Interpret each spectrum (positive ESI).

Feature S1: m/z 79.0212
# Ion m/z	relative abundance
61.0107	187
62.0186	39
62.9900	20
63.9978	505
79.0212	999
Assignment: Dimethyl sulfoxide, C[S+](C)[O-]; C2H6OS, [M+H]+. No standard was run. Confidence 0.90. Retention time: 230 s.
Chance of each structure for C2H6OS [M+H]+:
- Dimethyl sulfoxide, C[S+](C)[O-] (0.90)
- something else (0.10)
Fragment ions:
- 79.0212: C2H7OS+ precursor
- 61.0107: C2H5S+ (H2O lost)

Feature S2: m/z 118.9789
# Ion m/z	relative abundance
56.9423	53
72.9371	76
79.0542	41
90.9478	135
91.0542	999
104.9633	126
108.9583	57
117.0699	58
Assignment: Mass differences fit C2H4 to 90.9478. Retention time: 235 s.

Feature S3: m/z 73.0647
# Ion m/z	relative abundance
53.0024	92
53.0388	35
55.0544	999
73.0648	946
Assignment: C4H9O+; most likely C4H8O as [M+H]+. No structure assigned. Confidence 0.94. Retention time: 211 s.
Chance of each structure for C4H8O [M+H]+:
- Tetrahydrofuran, C1CCOC1 (0.25)
- Butanone, CCC(C)=O (0.08)
- 2-methylpropanal, CC(C)C=O (0.06)
- Cyclobutanol, OC1CCC1 (0.03)
- something else (0.58)
Fragment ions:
- 73.0648: C4H9O+ precursor
- 55.0544: C4H7+ (H2O lost)

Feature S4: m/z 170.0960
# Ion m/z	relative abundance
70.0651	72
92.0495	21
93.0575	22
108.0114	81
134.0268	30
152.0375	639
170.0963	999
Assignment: Probably not a sample metabolite as such: calcium adduct ion, CaC6H16N3+. Confidence 0.72. Retention time: 227 s.

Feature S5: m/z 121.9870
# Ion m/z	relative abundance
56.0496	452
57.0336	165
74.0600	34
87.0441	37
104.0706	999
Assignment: Not annotated. Retention time: 232 s.

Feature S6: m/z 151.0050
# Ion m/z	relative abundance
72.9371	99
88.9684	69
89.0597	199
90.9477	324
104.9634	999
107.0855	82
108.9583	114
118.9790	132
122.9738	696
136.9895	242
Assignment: Likely inorganic or metal-containing ion. Confidence 0.80. Retention time: 233 s.

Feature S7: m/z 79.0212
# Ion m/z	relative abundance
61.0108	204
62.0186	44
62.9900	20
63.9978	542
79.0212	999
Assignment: Dimethyl sulfoxide, C[S+](C)[O-]; C2H6OS, [M+H]+. No standard was run. Confidence 0.90. Retention time: 241 s.
Chance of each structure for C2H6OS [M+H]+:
- Dimethyl sulfoxide, C[S+](C)[O-] (0.90)
- something else (0.10)
Fragment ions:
- 79.0212: C2H7OS+ precursor
- 61.0108: C2H5S+ (H2O lost)

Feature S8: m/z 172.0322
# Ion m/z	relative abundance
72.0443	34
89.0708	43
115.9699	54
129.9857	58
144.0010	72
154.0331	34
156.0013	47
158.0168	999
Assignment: Likely metal adduct ion. Confidence 0.56. Retention time: 214 s.

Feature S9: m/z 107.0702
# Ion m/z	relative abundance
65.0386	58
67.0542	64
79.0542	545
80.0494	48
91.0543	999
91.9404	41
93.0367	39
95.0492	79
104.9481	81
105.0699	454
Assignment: Tentative composition C4H11O3+. The call may need more than this one scan. Retention time: 210 s.

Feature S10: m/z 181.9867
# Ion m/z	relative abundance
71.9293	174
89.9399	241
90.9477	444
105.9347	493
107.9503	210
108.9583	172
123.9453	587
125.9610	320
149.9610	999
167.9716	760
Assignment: Likely inorganic or metal-containing ion. Confidence 0.80. Retention time: 232 s.

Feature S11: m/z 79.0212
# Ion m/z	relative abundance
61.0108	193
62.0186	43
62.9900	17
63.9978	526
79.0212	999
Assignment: Dimethyl sulfoxide, C[S+](C)[O-]; C2H6OS, [M+H]+. No standard was run. Confidence 0.90. Retention time: 220 s.
Chance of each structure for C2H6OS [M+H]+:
- Dimethyl sulfoxide, C[S+](C)[O-] (0.90)
- something else (0.10)
Fragment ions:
- 79.0212: C2H7OS+ precursor
- 61.0108: C2H5S+ (H2O lost)

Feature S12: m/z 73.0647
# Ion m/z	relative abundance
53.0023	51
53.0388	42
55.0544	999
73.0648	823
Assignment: C4H9O+; most likely C4H8O as [M+H]+. No structure assigned. Class: Organooxygen compounds. Confidence 0.95. Retention time: 228 s.
Chance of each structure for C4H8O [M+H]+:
- Butanone, CCC(C)=O (0.47)
- 2-methylpropanal, CC(C)C=O (0.11)
- something else (0.42)
Fragment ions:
- 73.0648: C4H9O+ precursor
- 55.0544: C4H7+ (H2O lost)

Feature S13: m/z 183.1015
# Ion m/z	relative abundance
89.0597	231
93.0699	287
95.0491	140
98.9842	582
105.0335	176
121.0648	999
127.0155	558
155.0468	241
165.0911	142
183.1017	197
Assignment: C10H15O3+; most likely C10H14O3 as [M+H]+. No structure assigned. Confidence 0.85. Retention time: 211 s.
Chance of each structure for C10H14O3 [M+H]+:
- 2-(2-phenoxyethoxy)ethanol, OCCOCCOc1ccccc1 (0.23)
- something else (0.77)
Fragment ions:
- 183.1017: C10H15O3+ precursor
- 165.0911: C10H13O2+ (H2O lost)
- 121.0648: C8H9O+ (C2H6O2 lost)
- 105.0335: C7H5O+ (C3H10O2 lost)
- 95.0491: C6H7O+ (C4H8O2 lost)
- 93.0699: C7H9+ (C3H6O3 lost)
- 89.0597: C4H9O2+ (C6H6O lost)

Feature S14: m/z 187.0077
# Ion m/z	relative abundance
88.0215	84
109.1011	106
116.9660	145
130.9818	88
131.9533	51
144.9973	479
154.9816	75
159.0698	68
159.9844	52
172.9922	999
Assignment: Mass differences fit C2H2O to 144.9973. Retention time: 229 s.

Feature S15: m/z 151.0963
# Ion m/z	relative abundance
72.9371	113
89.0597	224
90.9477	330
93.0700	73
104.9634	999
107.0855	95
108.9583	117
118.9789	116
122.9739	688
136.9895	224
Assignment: C6H15O4+; most likely C6H14O4 as [M+H]+. No structure assigned. Some main peaks are unassigned, so the spectrum may be mixed. Retention time: 235 s.

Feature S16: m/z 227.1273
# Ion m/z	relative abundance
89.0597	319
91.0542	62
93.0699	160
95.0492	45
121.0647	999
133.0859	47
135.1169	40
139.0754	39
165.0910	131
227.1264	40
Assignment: C12H19O4+; most likely C12H18O4 as [M+H]+. No structure assigned. Confidence 0.82. Retention time: 219 s.
Chance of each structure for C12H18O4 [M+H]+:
- 2-[2-(2-phenoxyethoxy)ethoxy]ethanol, OCCOCCOCCOc1ccccc1 (0.43)
- something else (0.57)
Fragment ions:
- 227.1264: C12H19O4+ precursor
- 165.0910: C10H13O2+ (C2H6O2 lost)
- 133.0859: C6H13O3+ (C6H6O lost)
- 121.0647: C8H9O+
- 95.0492: C6H7O+
- 93.0699: C7H9+
- 91.0542: C7H7+
- 89.0597: C4H9O2+

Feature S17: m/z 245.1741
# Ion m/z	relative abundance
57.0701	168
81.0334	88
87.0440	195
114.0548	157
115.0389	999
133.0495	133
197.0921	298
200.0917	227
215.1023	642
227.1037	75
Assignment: Tentative composition C13H25O4+. Confidence 0.64. Retention time: 209 s.
Fragment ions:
- 133.0495: C5H9O4+
- 115.0389: C5H7O3+
- 87.0440: C4H7O2+
- 81.0334: C5H5O+
- 57.0701: C4H9+

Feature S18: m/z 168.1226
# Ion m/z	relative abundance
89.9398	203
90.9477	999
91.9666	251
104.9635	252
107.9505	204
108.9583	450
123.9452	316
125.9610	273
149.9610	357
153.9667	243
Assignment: Likely inorganic or metal-containing ion. Confidence 0.80. Retention time: 209 s.

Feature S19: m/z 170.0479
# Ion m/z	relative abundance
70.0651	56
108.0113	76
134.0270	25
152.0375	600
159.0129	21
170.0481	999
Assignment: Tentatively 2-(2-hydroxyethylamino)ethanesulfonic acid, O=S(=O)(O)CCNCCO (C4H11NO4S, [M+H]+). Class: Organic sulfonic acids and derivatives. Confidence 0.58. Retention time: 218 s.
Chance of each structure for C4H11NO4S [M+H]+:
- 2-(2-hydroxyethylamino)ethanesulfonic acid, O=S(=O)(O)CCNCCO (0.58)
- something else (0.42)
Fragment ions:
- 170.0481: C4H12NO4S+ precursor
- 152.0375: C4H10NO3S+ (H2O lost)
- 134.0270: C4H8NO2S+ (2 H2O lost)
- 108.0113: C2H6NO2S+ (C2H6O2 lost)
- 70.0651: C4H8N+ (H4O4S lost)

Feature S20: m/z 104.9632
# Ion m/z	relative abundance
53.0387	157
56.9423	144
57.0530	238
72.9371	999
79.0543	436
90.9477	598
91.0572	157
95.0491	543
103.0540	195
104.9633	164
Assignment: Probably not a sample metabolite as such: iron adduct ion, FeCH5O2+. Confidence 0.97. Retention time: 223 s.

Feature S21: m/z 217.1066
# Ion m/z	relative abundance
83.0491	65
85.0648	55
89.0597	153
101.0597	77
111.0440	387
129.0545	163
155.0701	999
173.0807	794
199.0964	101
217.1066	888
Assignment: Tentatively Lactone G (AA-DEG), O=C1CCCCC(=O)OCCOCCO1 or a related isomer (C10H16O5, [M+H]+). Confidence 0.62. Retention time: 211 s.
Chance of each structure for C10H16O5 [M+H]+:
- Lactone G (AA-DEG), O=C1CCCCC(=O)OCCOCCO1 (0.47)
- something else (0.53)
Fragment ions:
- 217.1066: C10H17O5+ precursor
- 199.0964: C10H15O4+ (H2O lost)
- 173.0807: C8H13O4+ (C2H4O lost)
- 155.0701: C8H11O3+ (C2H6O2 lost)
- 129.0545: C6H9O3+ (C4H8O2 lost)
- 111.0440: C6H7O2+
- 101.0597: C5H9O2+
- 89.0597: C4H9O2+
- 85.0648: C5H9O+
- 83.0491: C5H7O+

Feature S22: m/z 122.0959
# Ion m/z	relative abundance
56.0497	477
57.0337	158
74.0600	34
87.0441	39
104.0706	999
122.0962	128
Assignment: The ion is C8H12N+. Retention time: 238 s.

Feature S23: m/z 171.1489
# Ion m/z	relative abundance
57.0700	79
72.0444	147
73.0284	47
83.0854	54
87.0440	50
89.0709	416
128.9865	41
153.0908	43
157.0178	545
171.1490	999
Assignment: Tentative composition C9H19N2O+. Confidence 0.81. Retention time: 235 s.
Fragment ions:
- 171.1490: C9H19N2O+ precursor
- 89.0709: C3H9N2O+ (C6H10 lost)
- 83.0854: C6H11+ (C3H8N2O lost)
- 72.0444: C3H6NO+ (C6H13N lost)
- 57.0700: C4H9+

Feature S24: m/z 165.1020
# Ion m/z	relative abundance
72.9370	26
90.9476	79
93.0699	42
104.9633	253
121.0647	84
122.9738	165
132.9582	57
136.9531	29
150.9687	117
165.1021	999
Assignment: Tentative composition C9H13N2O+. The call may need more than this one scan. Retention time: 227 s.

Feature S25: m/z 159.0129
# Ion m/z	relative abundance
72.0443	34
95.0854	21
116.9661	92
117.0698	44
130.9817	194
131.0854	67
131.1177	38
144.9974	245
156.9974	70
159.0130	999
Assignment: Likely inorganic or metal-containing ion. This scan alone may not settle the call. Confidence 0.78. Retention time: 239 s.

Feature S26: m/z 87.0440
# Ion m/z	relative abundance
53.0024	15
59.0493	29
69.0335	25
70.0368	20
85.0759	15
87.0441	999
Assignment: C4H7O2+; most likely C4H6O2 as [M+H]+. No structure assigned. Confidence 0.90. Retention time: 238 s.
Chance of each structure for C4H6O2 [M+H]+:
- 4-hydroxybut-3-enal, O=CCC=CO (0.28)
- 3,3-dimethyloxiran-2-one, CC1(C)OC1=O (0.10)
- 1,4-Butynediol, OCC#CCO (0.09)
- but-3-en-2-ylidene(oxido)oxidanium, C=CC(C)=[O+][O-] (0.05)
- something else (0.48)
Fragment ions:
- 87.0441: C4H7O2+ precursor
- 69.0335: C4H5O+ (H2O lost)
- 59.0493: C3H7O+ (CO lost)
- 53.0024: C3HO+ (CH6O lost)

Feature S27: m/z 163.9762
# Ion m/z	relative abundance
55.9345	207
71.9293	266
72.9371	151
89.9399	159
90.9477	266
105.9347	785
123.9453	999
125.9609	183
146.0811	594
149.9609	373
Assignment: Likely inorganic or metal-containing ion. Confidence 0.80. Retention time: 229 s.

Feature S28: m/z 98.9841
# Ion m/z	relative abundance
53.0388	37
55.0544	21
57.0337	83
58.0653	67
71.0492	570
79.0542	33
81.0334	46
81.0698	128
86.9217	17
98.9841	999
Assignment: No confident match or formula. Retention time: 222 s.

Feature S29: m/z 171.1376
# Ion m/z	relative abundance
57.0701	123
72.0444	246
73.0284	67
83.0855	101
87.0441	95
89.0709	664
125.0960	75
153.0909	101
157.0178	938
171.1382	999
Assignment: C10H19O2+; most likely C10H18O2 as [M+H]+. No structure assigned. Retention time: 218 s.

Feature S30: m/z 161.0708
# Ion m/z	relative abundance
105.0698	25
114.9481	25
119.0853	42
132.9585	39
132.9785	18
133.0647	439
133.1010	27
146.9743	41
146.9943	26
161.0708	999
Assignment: C9H9N2O+; most likely C9H8N2O as [M+H]+. No structure assigned. Retention time: 219 s.

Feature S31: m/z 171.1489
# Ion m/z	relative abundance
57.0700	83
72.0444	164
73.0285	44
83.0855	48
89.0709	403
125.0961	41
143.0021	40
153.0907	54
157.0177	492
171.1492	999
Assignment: Tentative composition C9H19N2O+. Confidence 0.81. Retention time: 213 s.
Fragment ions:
- 171.1492: C9H19N2O+ precursor
- 125.0961: C8H13O+ (CH6N2 lost)
- 89.0709: C3H9N2O+ (C6H10 lost)
- 83.0855: C6H11+ (C3H8N2O lost)
- 72.0444: C3H6NO+ (C6H13N lost)
- 57.0700: C4H9+

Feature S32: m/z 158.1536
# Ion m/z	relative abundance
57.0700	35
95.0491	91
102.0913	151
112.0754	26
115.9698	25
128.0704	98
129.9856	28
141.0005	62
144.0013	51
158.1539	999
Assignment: Tentative composition C9H20NO+. Retention time: 226 s.

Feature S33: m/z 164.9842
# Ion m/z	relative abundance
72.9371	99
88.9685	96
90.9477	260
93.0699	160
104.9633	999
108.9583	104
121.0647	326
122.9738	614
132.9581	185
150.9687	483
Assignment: Probably not a sample metabolite as such: iron adduct ion, FeC3H9O4+. Confidence 0.97. Retention time: 220 s.

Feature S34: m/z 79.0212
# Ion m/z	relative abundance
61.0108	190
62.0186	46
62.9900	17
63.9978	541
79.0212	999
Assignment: Dimethyl sulfoxide, C[S+](C)[O-]; C2H6OS, [M+H]+. No standard was run. Confidence 0.90. Retention time: 209 s.
Chance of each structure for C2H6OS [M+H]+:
- Dimethyl sulfoxide, C[S+](C)[O-] (0.90)
- something else (0.10)
Fragment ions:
- 79.0212: C2H7OS+ precursor
- 61.0108: C2H5S+ (H2O lost)

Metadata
Acquired on: Q Exactive HF
Study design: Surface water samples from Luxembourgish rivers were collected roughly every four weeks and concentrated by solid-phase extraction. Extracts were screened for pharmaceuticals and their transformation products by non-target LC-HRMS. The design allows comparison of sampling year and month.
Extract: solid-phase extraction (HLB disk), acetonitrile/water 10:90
Material: river surface water
Method: LC-HRMS Q Exactive HF, positive mode
Setting: river, Luxembourg monitoring
Title: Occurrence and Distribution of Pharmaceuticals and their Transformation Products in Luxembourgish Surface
